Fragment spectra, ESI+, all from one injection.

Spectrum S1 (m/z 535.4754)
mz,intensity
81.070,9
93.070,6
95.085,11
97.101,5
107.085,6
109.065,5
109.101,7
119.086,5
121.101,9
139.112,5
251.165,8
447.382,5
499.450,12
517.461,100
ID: Fragments with one fitting formula: 139.112 C9H15O+, 121.101 C9H13+, 119.086 C9H11+, 109.101 C8H13+, 109.065 C7H9O+, 107.085 C8H11+, 97.101 C7H13+, 95.085 C7H11+, 93.070 C7H9+, 81.070 C6H9+. Elutes at 676 s.

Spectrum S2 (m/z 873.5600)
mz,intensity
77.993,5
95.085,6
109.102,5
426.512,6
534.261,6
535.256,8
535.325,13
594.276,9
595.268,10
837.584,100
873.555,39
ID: Precursor loses HCl to 837.584. Fragments with one fitting formula: 95.085 C7H11+. Elutes at 714 s.

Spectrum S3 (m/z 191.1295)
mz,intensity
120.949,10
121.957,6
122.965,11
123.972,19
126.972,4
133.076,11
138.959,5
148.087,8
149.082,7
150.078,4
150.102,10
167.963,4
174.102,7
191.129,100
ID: Composition C10H15N4+; not identified further. Elutes at 824 s.

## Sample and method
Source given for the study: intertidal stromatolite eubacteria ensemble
MS platform: Q Exactive
Preparation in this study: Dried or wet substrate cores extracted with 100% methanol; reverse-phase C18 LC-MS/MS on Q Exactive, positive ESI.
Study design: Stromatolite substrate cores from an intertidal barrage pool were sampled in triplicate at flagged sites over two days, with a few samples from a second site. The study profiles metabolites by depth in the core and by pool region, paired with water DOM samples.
Core depth: bottom
Time: day 2
Setting: Middle of pool
Method: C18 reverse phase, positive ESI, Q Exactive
Extract: methanol (100%)
Material: stromatolite substrate core
Title: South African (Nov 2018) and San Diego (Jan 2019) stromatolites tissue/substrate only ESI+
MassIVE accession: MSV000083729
